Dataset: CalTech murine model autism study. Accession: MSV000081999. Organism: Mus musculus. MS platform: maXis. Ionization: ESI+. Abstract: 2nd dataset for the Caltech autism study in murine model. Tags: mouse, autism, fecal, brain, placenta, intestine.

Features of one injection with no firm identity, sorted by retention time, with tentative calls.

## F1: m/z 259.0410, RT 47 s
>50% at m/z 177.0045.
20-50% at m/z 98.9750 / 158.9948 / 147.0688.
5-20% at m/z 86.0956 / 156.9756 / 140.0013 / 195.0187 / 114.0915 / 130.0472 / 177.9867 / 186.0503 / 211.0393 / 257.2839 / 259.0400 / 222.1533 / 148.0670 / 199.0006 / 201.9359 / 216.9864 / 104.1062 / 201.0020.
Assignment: No annotation.

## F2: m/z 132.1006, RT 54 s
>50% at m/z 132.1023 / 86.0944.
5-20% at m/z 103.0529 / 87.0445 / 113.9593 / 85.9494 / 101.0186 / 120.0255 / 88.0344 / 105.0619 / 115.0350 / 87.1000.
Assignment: Precursor loses CH2O2 to 86.0944.

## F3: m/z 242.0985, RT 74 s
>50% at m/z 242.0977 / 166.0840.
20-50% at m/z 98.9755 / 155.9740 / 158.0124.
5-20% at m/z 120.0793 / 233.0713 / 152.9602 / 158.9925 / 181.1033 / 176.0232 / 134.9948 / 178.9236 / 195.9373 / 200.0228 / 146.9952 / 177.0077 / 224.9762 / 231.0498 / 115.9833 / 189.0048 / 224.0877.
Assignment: Composition C9H17NNaO5+; not identified further. Another ion of the same compound would help confirm this.

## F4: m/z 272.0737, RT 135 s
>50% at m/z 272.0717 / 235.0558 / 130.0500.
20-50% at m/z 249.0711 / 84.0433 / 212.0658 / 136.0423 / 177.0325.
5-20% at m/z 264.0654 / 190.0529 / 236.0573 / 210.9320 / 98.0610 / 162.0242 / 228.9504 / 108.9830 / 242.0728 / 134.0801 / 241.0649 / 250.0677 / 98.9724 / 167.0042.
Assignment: Small ions: 134.0801 C5H12NO3+, 130.0500 C5H8NO3+, 84.0433 C4H6NO+. Possible markers: 84.0433 (glutamate or glutamine fragment).

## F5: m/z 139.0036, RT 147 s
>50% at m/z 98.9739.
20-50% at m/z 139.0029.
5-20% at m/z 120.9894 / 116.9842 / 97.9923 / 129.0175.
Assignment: Reads as inorganic or metal-containing ion. A better scan would help confirm this. Confidence 0.71.

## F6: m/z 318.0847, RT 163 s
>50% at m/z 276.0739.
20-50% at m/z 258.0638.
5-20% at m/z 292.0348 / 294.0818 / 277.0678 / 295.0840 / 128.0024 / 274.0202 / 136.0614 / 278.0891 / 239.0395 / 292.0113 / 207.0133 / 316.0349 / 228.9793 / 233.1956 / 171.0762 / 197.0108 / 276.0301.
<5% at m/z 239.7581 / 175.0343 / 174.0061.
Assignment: Precursor loses C2H2O to 276.0739, C2H4O2 to 258.0638.

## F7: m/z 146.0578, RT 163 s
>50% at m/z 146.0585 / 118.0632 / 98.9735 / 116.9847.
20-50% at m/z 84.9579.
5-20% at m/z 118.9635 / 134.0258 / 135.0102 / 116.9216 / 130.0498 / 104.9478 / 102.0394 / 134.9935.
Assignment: Precursor loses CO to 118.0632.

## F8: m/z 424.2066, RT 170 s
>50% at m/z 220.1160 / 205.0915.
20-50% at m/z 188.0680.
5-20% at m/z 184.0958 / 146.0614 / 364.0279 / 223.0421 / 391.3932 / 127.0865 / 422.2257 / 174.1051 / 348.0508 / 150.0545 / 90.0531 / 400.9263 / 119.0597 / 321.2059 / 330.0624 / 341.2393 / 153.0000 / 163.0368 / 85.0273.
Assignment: Small ions: 127.0865 C6H11N2O+, 119.0597 C7H7N2+, 85.0273 C4H5O2+.

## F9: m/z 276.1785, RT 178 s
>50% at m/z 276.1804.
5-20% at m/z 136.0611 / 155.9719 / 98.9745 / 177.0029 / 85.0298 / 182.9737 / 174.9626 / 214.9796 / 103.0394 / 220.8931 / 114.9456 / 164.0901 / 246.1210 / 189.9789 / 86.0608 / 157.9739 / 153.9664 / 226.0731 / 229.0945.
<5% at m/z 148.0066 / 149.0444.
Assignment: Ion formula probably C13H26NO5+. A better scan would help confirm this.

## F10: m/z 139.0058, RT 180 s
>50% at m/z 98.9740 [H3O4S+ loss of C3H4].
5-20% at m/z 116.9839 / 79.0188 / 98.9519 / 115.9957.
<5% at m/z 116.9599.
Assignment: Ion formula probably C3H7O4S+. Confidence 0.83.

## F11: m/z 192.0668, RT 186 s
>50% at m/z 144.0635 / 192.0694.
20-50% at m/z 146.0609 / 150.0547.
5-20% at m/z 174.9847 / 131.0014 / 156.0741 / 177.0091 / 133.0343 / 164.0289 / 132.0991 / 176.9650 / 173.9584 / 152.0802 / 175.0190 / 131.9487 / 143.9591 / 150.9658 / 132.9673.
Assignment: Precursor loses C2H2O to 150.0547, CH2O2 to 146.0609, CH4S to 144.0635.

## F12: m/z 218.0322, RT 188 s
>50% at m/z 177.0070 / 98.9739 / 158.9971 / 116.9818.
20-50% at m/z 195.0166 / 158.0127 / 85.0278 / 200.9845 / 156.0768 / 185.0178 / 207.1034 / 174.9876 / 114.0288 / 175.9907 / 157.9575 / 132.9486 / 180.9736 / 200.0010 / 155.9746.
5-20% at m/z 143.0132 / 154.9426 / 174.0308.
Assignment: Small ions: 85.0278 C4H5O2+.

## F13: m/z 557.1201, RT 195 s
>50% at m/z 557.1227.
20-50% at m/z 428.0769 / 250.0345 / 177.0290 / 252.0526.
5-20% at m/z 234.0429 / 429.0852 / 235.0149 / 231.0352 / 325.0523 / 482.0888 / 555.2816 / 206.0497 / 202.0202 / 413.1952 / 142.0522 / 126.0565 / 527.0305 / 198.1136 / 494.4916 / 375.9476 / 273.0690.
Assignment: Precursor loses C2H5NO2 to 482.0888, C5H7NO3 to 428.0769.

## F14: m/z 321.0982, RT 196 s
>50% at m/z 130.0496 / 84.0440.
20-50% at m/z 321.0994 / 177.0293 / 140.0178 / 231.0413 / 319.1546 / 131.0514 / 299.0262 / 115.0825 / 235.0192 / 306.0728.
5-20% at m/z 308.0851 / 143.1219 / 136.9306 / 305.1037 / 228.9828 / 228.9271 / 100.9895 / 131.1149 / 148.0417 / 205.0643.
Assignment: Small ions: 130.0496 C5H8NO3+, 84.0440 C4H6NO+. Possible markers: 84.0440 (glutamate or glutamine fragment).

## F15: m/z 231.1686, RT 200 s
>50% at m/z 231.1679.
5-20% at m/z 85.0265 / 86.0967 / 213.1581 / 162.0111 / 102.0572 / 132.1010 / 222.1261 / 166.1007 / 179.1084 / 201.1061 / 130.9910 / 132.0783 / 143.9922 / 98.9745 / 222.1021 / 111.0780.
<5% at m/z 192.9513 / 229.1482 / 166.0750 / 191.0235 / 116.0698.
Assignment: Composition C11H23N2O3+; not identified further. A better scan would help confirm this.

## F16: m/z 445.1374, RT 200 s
>50% at m/z 445.1370 [precursor].
20-50% at m/z 170.0249 / 138.0546 [C7H8NO2+] / 213.0664 / 299.0664 [C12H15N2O5S+ loss of C5H10N2O3] / 162.0221.
5-20% at m/z 316.0973 / 370.1023 [C15H20N3O6S+ loss of C2H5NO2] / 202.0007 [C3H8NO7S+] / 318.1068 [C15H16N3O5+ loss of C2H9NO3S] / 140.0707 [C7H10NO2+] / 300.9865 [C8H5N4O7S+ loss of C9H20O] / 436.6919 / 76.0061 [C4N2+•] / 405.0060 / 371.1999 / 382.1035 [C16H20N3O6S+ loss of CH5NO2] / 300.1191 / 434.7322.
<5% at m/z 169.0970 [C8H13N2O2+] / 324.1114 [C15H20N2O4S+•] / 371.1042.
Assignment: Ion formula probably C17H25N4O8S+. Confidence 0.58.
Structure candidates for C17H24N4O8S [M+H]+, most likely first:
0.11 NC(CCC(=O)NC(CSCCCN1C(=O)C=CC1=O)C(=O)NCC(=O)O)C(=O)O (in silico)
0.89 something else

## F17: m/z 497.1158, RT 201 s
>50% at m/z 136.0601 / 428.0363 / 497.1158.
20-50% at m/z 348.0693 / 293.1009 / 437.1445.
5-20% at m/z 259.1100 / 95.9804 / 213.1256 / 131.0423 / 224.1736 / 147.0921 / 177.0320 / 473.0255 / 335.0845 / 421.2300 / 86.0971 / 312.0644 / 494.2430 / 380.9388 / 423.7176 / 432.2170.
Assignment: Ion formula probably C18H22N6O9P+. A better scan would help confirm this. Confidence 0.71.
Structure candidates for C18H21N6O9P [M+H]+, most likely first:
0.31 2-Amino-3-hydroxy-4-methylbenzoyl-AMP, Cc1ccc(C(=O)OP(=O)(O)OCC2OC(n3cnc4c(N)ncnc43)C(O)C2O)c(N)c1O
0.04 Cc1ncc(COP(=O)(O)OC2C(CO)OC(n3cnc4c(N)ncnc43)C2O)c(C=O)c1O
0.65 something else

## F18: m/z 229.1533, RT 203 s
>50% at m/z 229.1537 [precursor] / 116.0701 [C5H10NO2+ loss of C6H11NO] / 86.0963 [C5H12N+ loss of C6H9NO3].
5-20% at m/z 95.0854 [C7H11+ loss of C4H10N2O3] / 161.0147 / 86.0777 / 130.0845 [C6H12NO2+ loss of C5H9NO] / 98.9729 / 113.9626 / 209.0031 / 144.9994 / 182.9180 / 225.0251 / 86.0045 / 188.0678 / 206.0652 / 226.1369 / 204.9835 / 217.1728 / 125.9840 / 170.0532 / 171.9215.
Assignment: Likely formula C11H20N2O3 ([M+H]+, ion C11H21N2O3+). Confidence 0.73.
Structure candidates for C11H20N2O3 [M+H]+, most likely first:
0.10 H-Ile-Pro-OH, CCC(C)C(N)C(=O)N1CCCC1C(=O)O
0.08 Leucylproline, CC(C)CC(N)C(=O)N1CCCC1C(=O)O
0.82 something else

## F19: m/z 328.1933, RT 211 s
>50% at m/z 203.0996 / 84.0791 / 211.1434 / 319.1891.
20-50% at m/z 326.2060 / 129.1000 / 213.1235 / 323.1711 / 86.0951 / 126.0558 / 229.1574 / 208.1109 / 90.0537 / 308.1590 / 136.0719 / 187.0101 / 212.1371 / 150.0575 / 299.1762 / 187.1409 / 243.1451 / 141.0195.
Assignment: Small ions: 90.0537 C3H8NO2+, 86.0951 C5H12N+. Possible markers: 86.0951 (leucine or isoleucine immonium).

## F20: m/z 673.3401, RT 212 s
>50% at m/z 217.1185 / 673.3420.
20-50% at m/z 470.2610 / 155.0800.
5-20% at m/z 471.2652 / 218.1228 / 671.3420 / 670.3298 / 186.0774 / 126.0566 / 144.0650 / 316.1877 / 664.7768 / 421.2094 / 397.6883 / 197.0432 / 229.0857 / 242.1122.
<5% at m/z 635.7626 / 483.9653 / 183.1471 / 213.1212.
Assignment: Precursor loses C8H13NO5 to 470.2610. Small ions: 144.0650 C6H10NO3+.

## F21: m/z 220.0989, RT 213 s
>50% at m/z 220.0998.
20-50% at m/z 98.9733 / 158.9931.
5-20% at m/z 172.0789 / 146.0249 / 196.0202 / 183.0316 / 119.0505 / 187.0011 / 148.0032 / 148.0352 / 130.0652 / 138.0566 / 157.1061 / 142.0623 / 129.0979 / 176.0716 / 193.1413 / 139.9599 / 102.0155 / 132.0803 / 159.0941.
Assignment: Not annotated.

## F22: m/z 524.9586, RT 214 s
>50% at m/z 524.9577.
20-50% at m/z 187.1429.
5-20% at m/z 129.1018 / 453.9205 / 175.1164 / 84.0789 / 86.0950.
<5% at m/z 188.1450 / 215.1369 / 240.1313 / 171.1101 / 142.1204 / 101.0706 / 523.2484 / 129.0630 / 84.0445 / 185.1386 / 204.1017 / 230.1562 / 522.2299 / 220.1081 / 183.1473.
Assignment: Small ions: 129.1018 C6H13N2O+, 101.0706 C4H9N2O+, 86.0950 C5H12N+, 84.0445 C4H6NO+. Possible markers: 86.0950 (leucine or isoleucine immonium).
